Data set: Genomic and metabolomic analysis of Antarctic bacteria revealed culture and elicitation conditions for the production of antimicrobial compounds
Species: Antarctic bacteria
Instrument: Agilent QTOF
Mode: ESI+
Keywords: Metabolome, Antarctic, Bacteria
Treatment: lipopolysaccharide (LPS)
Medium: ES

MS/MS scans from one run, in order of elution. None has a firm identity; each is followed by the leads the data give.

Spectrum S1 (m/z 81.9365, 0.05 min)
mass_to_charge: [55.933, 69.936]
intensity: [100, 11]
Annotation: Reads as inorganic or metal-containing ion. (p = 0.80)

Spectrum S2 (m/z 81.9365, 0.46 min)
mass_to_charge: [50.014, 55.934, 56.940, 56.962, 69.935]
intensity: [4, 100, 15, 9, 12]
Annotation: Reads as inorganic or metal-containing ion. (p = 0.80)

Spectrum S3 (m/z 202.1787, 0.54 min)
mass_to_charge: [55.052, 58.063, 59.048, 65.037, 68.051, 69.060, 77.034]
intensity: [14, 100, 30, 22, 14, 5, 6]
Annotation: Ion formula probably C11H24NO2+. (p = 0.78).
Peak assignments: 58.063 C3H8N+ | 59.048 C3H7O+ | 65.037 C5H5+

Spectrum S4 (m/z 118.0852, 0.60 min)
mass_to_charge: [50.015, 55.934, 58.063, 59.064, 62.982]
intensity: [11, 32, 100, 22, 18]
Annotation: Ion formula C5H12NO2+; adduct and structure open. A better scan would help confirm this. Much of the strong signal is not assigned to this ion.

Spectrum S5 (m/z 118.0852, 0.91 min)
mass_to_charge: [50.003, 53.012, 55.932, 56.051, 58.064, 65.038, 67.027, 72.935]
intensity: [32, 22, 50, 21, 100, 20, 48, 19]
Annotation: Ion formula probably C5H12NO2+.

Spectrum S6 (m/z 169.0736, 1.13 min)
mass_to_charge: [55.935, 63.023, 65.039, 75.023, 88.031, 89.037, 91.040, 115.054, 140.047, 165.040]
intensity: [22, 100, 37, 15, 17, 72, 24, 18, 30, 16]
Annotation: Likely formula C11H8N2 ([M+H]+, ion C11H9N2+). A better scan would help confirm this. (p = 0.90).
Ranked candidates for C11H8N2 [M+H]+: 48% Norharman, c1ccc2c(c1)[nH]c1cnccc12 | 4% C1=Cc2c[nH]c3cccc(c23)C=N1 | 48% not listed
Peak assignments: 63.023 C5H3+ | 65.039 C5H5+ | 89.037 C7H5+ (loss of C4H4N2) | 115.054 C9H7+ (loss of C2H2N2)

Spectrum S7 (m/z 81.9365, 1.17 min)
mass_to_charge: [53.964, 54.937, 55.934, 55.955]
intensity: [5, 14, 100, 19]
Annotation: Reads as inorganic or metal-containing ion. A better scan would help confirm this. (p = 0.78)

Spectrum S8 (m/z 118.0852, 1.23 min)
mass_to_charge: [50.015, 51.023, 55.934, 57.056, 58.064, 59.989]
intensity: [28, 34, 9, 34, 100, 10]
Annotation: Ion formula probably C5H12NO2+. (p = 0.56).
Peak assignments: 51.023 C4H3+ (loss of CH9NO2) | 58.064 C3H8N+ (loss of C2H4O2)

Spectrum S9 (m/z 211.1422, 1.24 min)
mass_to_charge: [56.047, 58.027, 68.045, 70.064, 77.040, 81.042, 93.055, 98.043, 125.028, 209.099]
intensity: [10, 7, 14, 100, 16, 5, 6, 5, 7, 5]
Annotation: Tentatively Cyclo(proline-leucine), CC(C)CC1NC(=O)C2CCCN2C1=O or a related isomer (C11H18N2O2, [M+H]+). A better scan would help confirm this. (p = 0.57).
Ranked candidates for C11H18N2O2 [M+H]+: 57% Cyclo(proline-leucine), CC(C)CC1NC(=O)C2CCCN2C1=O | 43% not listed
Peak assignments: 70.064 C4H8N+ | 77.040 C6H5+

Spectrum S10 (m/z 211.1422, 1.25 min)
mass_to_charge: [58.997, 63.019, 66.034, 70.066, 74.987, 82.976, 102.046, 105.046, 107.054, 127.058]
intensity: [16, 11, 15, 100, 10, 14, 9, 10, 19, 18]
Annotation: Likely formula C11H18N2O2 ([M+H]+, ion C11H19N2O2+). Class: Carboxylic acids and derivatives. A better scan would help confirm this. (p = 0.89).
Ranked candidates for C11H18N2O2 [M+H]+: 41% Cyclo(proline-leucine), CC(C)CC1NC(=O)C2CCCN2C1=O | 59% not listed
Peak assignments: 66.034 C4H4N+ | 70.066 C4H8N+ | 105.046 C6H5N2+

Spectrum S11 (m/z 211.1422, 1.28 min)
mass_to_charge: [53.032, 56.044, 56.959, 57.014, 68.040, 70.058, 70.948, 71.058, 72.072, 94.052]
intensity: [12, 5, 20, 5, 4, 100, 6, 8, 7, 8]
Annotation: Ion formula C11H19N2O2+; adduct and structure open. A better scan would help confirm this. Much of the strong signal is not assigned to this ion.

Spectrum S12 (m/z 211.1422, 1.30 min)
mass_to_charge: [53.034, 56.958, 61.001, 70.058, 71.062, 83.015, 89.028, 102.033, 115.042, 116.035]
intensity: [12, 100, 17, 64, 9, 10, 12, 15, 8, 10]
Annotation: Ion formula probably C11H19N2O2+. A better scan would help confirm this. Much of the strong signal is not assigned to this ion.

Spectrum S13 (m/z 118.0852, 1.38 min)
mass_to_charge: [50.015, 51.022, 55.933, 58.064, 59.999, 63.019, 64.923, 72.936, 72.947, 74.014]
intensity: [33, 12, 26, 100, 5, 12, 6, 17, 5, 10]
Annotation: Ion formula probably C5H12NO2+. (p = 0.56).
Peak assignments: 51.022 C4H3+ (loss of CH9NO2) | 58.064 C3H8N+ (loss of C2H4O2)

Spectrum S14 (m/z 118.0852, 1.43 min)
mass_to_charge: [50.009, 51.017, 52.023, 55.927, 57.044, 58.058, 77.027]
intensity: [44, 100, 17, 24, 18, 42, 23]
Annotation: Ion formula C5H12NO2+; adduct and structure open. A better scan would help confirm this. Much of the strong signal is not assigned to this ion.

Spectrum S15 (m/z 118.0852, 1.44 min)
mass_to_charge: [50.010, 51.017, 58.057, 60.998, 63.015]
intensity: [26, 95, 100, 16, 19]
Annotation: Ion formula C5H12NO2+; adduct and structure open. A better scan would help confirm this. Much of the strong signal is not assigned to this ion.

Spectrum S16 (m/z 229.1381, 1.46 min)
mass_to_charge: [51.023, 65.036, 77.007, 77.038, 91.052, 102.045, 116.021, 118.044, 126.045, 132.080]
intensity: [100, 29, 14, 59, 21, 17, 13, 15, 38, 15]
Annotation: Unassigned.

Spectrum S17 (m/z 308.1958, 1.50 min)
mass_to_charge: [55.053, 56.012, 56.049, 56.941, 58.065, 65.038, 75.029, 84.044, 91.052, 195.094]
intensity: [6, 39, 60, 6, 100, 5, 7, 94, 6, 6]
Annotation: Ion formula probably C16H26N3O3+. (p = 0.53).
Peak assignments: 55.053 C4H7+ | 56.012 C2H2NO+ | 56.049 C3H6N+ | 58.065 C3H8N+ | 65.038 C5H5+ | 84.044 C4H6NO+

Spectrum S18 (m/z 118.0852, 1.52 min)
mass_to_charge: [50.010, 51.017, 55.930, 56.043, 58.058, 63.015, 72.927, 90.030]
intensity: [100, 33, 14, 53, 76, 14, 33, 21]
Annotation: Ion formula probably C5H12NO2+. Much of the strong signal is not assigned to this ion.

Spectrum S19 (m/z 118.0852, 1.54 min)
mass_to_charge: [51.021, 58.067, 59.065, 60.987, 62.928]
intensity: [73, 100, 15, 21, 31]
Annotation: Ion formula probably C5H12NO2+. Much of the strong signal is not assigned to this ion.

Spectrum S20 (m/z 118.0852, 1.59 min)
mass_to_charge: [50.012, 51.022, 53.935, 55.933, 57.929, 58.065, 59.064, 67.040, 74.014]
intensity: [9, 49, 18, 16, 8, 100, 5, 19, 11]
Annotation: Ion formula C5H12NO2+; adduct and structure open. A better scan would help confirm this. (p = 0.98).
Peak assignments: 51.022 C4H3+ (loss of CH9NO2) | 58.065 C3H8N+ (loss of C2H4O2)

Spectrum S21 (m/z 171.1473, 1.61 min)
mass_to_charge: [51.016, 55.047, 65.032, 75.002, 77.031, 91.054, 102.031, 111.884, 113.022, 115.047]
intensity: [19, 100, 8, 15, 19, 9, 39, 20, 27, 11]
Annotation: Ion formula probably C9H19N2O+. A better scan would help confirm this. Much of the strong signal is not assigned to this ion.

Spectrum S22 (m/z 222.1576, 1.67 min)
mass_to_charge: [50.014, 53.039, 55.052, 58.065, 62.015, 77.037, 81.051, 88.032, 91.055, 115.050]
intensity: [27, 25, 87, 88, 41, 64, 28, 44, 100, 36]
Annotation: Fragments with one fitting formula: 58.065 C3H8N+, 53.039 C4H5+.

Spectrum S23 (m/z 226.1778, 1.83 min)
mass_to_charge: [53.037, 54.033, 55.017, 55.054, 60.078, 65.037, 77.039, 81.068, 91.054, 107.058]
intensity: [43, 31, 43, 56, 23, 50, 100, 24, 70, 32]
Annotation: Fragments with one fitting formula: 55.054 C4H7+, 55.017 C3H3O+, 54.033 C3H4N+. Candidate ion formulas, none certain: C13H24NO2+ (score 0.32, explains 55%).

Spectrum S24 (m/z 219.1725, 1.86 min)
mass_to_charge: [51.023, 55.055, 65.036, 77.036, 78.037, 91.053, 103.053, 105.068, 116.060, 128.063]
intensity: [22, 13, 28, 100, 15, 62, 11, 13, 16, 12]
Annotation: Ion formula C15H23O+; adduct and structure open. A better scan would help confirm this. Much of the strong signal is not assigned to this ion.

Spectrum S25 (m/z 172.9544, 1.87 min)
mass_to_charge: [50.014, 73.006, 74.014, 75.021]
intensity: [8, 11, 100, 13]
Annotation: Reads as inorganic or metal-containing ion. A better scan would help confirm this. (p = 0.68)

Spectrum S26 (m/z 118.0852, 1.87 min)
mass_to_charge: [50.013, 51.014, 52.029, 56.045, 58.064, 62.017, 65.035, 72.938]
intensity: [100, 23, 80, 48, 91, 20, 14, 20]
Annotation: Ion formula probably C5H12NO2+. A better scan would help confirm this. Much of the strong signal is not assigned to this ion.

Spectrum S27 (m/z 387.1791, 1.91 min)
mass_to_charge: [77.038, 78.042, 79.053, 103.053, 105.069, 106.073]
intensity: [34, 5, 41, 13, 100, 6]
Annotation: Candidate ion formulas, none certain: C23H23N4O2+ (score 0.26, explains 95%).

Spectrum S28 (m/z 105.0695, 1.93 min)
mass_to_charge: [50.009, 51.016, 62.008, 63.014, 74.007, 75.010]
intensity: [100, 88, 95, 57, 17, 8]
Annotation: Ion formula C8H9+; adduct and structure open. Much of the strong signal is not assigned to this ion.

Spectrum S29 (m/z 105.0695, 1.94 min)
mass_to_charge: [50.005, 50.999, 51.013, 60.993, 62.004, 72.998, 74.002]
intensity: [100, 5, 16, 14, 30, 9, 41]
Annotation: Ion formula C8H9+; adduct and structure open. Much of the strong signal is not assigned to this ion.

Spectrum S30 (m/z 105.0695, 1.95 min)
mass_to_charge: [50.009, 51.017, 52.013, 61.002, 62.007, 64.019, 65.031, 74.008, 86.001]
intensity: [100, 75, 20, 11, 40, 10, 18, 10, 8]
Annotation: Ion formula C8H9+; adduct and structure open. Much of the strong signal is not assigned to this ion.

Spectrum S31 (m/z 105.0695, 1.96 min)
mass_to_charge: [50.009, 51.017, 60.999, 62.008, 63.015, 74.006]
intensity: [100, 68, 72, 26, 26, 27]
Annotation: Ion formula C8H9+; adduct and structure open. Much of the strong signal is not assigned to this ion.

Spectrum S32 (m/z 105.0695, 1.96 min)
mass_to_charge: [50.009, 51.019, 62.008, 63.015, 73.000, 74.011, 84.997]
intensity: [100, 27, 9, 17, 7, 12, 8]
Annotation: Ion formula C8H9+; adduct and structure open. Much of the strong signal is not assigned to this ion.

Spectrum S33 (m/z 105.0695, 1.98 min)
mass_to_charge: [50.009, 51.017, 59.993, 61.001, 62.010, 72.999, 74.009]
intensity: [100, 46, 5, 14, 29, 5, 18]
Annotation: Ion formula C8H9+; adduct and structure open. Much of the strong signal is not assigned to this ion.

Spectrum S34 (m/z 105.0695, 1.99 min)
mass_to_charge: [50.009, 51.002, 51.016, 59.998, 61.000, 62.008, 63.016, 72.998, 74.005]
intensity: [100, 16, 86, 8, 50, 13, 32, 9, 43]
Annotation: Ion formula C8H9+; adduct and structure open. Much of the strong signal is not assigned to this ion.
